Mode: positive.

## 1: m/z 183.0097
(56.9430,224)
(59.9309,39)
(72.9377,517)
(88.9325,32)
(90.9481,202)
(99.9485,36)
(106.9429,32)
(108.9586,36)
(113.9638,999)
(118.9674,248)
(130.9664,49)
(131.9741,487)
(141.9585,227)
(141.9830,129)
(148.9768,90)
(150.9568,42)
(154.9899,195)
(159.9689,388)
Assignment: Reads as inorganic or metal-containing ion. (p = 0.80). Eluted at 816 s.

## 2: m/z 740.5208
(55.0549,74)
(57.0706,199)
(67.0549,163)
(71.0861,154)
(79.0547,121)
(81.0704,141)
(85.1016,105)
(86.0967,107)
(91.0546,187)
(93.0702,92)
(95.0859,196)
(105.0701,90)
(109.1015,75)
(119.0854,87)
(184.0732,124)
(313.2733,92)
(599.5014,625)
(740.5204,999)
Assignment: Composition C41H75NO8P+; not identified further. (p = 1.00). Eluted at 718 s.
Fragment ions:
- 55.0549 C4H7+
- 57.0706 C4H9+
- 67.0549 C5H7+
- 71.0861 C5H11+
- 79.0547 C6H7+
- 81.0704 C6H9+
- 85.1016 C6H13+
- 86.0967 C5H12N+
- 91.0546 C7H7+
- 93.0702 C7H9+
- 95.0859 C7H11+
- 105.0701 C8H9+
- 109.1015 C8H13+
- 119.0854 C9H11+
- 184.0732 C5H15NO4P+
- 740.5204 precursor

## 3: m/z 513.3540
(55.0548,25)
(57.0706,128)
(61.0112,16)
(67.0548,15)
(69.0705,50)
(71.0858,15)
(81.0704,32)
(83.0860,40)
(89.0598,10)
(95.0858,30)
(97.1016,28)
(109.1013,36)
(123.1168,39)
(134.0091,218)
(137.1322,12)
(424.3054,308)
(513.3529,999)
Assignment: Low-mass fragments fit 123.1168 C9H15+, 109.1013 C8H13+, 97.1016 C7H13+, 95.0858 C7H11+, 83.0860 C6H11+, 81.0704 C6H9+, 69.0705 C5H9+, 55.0548 C4H7+. Eluted at 856 s.

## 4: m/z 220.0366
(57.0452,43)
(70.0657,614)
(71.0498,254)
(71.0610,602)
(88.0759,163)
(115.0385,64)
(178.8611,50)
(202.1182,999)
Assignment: Composition C9H11KNO3+; not identified further. This ion alone may not settle the call. Some main peaks are unassigned, so the spectrum may be mixed. Eluted at 89 s.

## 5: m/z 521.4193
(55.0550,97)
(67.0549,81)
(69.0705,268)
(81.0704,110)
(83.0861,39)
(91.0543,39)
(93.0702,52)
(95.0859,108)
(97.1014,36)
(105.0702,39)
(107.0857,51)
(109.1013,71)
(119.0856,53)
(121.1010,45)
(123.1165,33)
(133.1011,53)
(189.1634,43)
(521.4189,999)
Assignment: Likely formula C32H56O5 ([M+H]+, ion C32H57O5+). (p = 0.70). Eluted at 807 s.
Fragment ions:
- 55.0550 C4H7+
- 67.0549 C5H7+
- 69.0705 C5H9+
- 81.0704 C6H9+
- 83.0861 C6H11+
- 91.0543 C7H7+
- 93.0702 C7H9+
- 95.0859 C7H11+
- 97.1014 C7H13+
- 105.0702 C8H9+
- 107.0857 C8H11+
- 109.1013 C8H13+
- 119.0856 C9H11+
- 121.1010 C9H13+
- 123.1165 C9H15+
- 133.1011 C10H13+
- 189.1634 C14H21+
- 521.4189 precursor

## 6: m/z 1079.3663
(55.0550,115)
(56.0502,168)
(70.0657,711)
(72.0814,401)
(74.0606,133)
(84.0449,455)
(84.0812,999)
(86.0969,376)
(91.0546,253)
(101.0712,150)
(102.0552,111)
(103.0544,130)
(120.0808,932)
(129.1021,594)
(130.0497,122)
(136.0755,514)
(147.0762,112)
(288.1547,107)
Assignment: Low-mass fragments fit 147.0762 C5H11N2O3+, 136.0755 C8H10NO+, 130.0497 C5H8NO3+, 129.1021 C6H13N2O+, 120.0808 C8H10N+, 103.0544 C8H7+, 102.0552 C4H8NO2+, 101.0712 C4H9N2O+, 91.0546 C7H7+, 86.0969 C5H12N+, 84.0812 C5H10N+, 84.0449 C4H6NO+, 74.0606 C3H8NO+, 72.0814 C4H10N+, 70.0657 C4H8N+. Possible markers: 136.0755 (tyrosine immonium), 120.0808 (phenylalanine immonium), 91.0546 (benzyl or tropylium). Eluted at 476 s.

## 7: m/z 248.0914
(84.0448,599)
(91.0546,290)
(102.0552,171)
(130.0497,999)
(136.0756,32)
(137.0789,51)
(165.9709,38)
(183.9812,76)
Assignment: Tentatively N-Phenylacetylglutamic acid, O=C(O)CCC(NC(=O)Cc1ccccc1)C(=O)O or a related isomer (C13H15NO5, [M+H-H2O]+). (p = 0.61). Eluted at 312 s.
Possible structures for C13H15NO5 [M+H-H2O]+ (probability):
- N-Phenylacetylglutamic acid, O=C(O)CCC(NC(=O)Cc1ccccc1)C(=O)O 0.44
- something else 0.56
Fragment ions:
- 84.0448 C4H6NO+
- 91.0546 C7H7+
- 102.0552 C4H8NO2+
- 130.0497 C5H8NO3+

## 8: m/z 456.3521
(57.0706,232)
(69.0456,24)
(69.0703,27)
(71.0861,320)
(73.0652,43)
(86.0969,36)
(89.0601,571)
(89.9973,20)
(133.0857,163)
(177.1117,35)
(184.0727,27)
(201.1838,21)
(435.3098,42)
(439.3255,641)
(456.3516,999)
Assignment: Likely formula C22H46O8 ([M+NH4]+, ion C22H50NO8+). (p = 0.94). Eluted at 541 s.
Possible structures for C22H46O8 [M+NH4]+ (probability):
- CCCCCCCCOCCOCCOCCOCCOCCOCCOCCO 0.47
- CCCCC(CC)COCCOCCOCCOCCOCCOCCOCCO 0.09
- something else 0.44
Fragment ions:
- 57.0706 C4H9+
- 69.0703 C5H9+
- 71.0861 C5H11+
- 73.0652 C4H9O+
- 89.0601 C4H9O2+
- 133.0857 C6H13O3+
- 177.1117 C8H17O4+
- 456.3516 precursor

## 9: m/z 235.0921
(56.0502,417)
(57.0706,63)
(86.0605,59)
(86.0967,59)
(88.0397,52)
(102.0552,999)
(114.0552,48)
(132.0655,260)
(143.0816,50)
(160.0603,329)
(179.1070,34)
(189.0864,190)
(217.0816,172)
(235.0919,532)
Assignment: [M+H]+ of C8H14N2O6, probably Ethylenediaminetriacetic acid, O=C(O)CNCCN(CC(=O)O)CC(=O)O. (p = 0.71). Eluted at 455 s.
Possible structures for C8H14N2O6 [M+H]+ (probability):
- Ethylenediaminetriacetic acid, O=C(O)CNCCN(CC(=O)O)CC(=O)O 0.71
- something else 0.29
Fragment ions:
- 56.0502 C3H6N+
- 57.0706 C4H9+
- 86.0605 C4H8NO+
- 86.0967 C5H12N+
- 88.0397 C3H6NO2+
- 102.0552 C4H8NO2+ from *CCNCC(=O)O
- 114.0552 C5H8NO2+
- 132.0655 C5H10NO3+
- 143.0816 C6H11N2O2+ (loss of C2H4O4)
- 160.0603 C6H10NO4+ from *CCN(CC(=O)O)CC(=O)O
- 189.0864 C7H13N2O4+ (loss of CH2O2)
- 217.0816 C8H13N2O5+ (loss of H2O)
- 235.0919 precursor

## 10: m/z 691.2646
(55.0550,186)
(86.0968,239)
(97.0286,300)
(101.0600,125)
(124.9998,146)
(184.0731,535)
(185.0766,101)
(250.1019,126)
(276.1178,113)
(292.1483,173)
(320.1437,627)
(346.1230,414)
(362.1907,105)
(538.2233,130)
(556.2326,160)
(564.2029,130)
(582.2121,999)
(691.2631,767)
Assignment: Low-mass fragments fit 101.0600 C5H9O2+, 97.0286 C5H5O2+, 86.0968 C5H12N+. Eluted at 524 s.

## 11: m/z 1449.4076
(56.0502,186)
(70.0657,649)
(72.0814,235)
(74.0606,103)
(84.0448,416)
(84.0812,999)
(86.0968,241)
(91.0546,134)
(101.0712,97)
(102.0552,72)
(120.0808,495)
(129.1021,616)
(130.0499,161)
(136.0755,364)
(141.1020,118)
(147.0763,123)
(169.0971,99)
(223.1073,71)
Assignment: Low-mass fragments fit 169.0971 C8H13N2O2+, 147.0763 C5H11N2O3+, 136.0755 C8H10NO+, 130.0499 C5H8NO3+, 129.1021 C6H13N2O+, 120.0808 C8H10N+, 102.0552 C4H8NO2+, 101.0712 C4H9N2O+, 91.0546 C7H7+, 86.0968 C5H12N+, 84.0812 C5H10N+, 84.0448 C4H6NO+, 74.0606 C3H8NO+, 72.0814 C4H10N+, 70.0657 C4H8N+. Possible markers: 136.0755 (tyrosine immonium), 120.0808 (phenylalanine immonium), 86.0968 (leucine or isoleucine immonium). Eluted at 511 s.

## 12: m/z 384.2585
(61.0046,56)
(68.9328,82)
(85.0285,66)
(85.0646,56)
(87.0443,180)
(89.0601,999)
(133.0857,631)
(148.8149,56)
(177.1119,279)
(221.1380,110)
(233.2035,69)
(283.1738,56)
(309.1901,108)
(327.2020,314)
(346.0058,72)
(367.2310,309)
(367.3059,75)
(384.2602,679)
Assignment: Likely formula C17H34O8 ([M+NH4]+, ion C17H38NO8+). (p = 0.89). Eluted at 347 s.
Possible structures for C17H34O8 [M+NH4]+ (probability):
- C=C(C)OCCOCCOCCOCCOCCOCCOCCO 0.20
- CC1(C)OCCOCCOCCOCCOCCOCCOCCO1 (in silico) 0.15
- something else 0.65
Fragment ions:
- 85.0285 C4H5O2+
- 85.0646 C5H9O+
- 87.0443 C4H7O2+
- 89.0601 C4H9O2+
- 133.0857 C6H13O3+
- 177.1119 C8H17O4+
- 221.1380 C10H21O5+
- 327.2020 C14H31O8+ (loss of C3H7N)
- 384.2602 precursor

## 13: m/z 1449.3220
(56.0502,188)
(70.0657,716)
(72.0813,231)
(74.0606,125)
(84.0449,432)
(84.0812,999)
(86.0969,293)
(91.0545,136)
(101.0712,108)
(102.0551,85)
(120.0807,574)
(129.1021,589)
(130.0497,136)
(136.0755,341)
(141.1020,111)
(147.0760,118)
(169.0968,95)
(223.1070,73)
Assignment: Low-mass fragments fit 141.1020 C7H13N2O+, 136.0755 C8H10NO+, 130.0497 C5H8NO3+, 129.1021 C6H13N2O+, 120.0807 C8H10N+, 102.0551 C4H8NO2+, 101.0712 C4H9N2O+, 91.0545 C7H7+, 86.0969 C5H12N+, 84.0812 C5H10N+, 84.0449 C4H6NO+, 74.0606 C3H8NO+, 72.0813 C4H10N+, 70.0657 C4H8N+. Possible markers: 136.0755 (tyrosine immonium), 120.0807 (phenylalanine immonium), 86.0969 (leucine or isoleucine immonium). Eluted at 479 s.

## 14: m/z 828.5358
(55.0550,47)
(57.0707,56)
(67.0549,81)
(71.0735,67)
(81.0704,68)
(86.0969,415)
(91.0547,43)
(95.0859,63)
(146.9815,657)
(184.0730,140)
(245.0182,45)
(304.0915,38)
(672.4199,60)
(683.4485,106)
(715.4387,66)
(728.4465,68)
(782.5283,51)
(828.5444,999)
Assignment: Low-mass fragments fit 95.0859 C7H11+, 91.0547 C7H7+, 86.0969 C5H12N+, 81.0704 C6H9+. Eluted at 852 s.

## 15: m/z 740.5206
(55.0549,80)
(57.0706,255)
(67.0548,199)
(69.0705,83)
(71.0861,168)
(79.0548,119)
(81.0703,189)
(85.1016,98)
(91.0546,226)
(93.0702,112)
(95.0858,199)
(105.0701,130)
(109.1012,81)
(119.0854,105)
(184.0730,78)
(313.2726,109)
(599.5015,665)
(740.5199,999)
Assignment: Composition C41H75NO8P+; not identified further. Likely class: Glycerophospholipids. (p = 1.00). Eluted at 809 s.
Fragment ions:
- 55.0549 C4H7+
- 57.0706 C4H9+
- 67.0548 C5H7+
- 69.0705 C5H9+
- 71.0861 C5H11+
- 79.0548 C6H7+
- 81.0703 C6H9+
- 85.1016 C6H13+
- 91.0546 C7H7+
- 93.0702 C7H9+
- 95.0858 C7H11+
- 105.0701 C8H9+
- 109.1012 C8H13+
- 119.0854 C9H11+
- 184.0730 C5H15NO4P+
- 740.5199 precursor

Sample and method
Organism or sample type: Homo sapiens
Study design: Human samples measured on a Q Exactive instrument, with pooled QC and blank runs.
Method: Q Exactive
Dataset: data grenoble-08-06-2020-blabla
Tags: chu
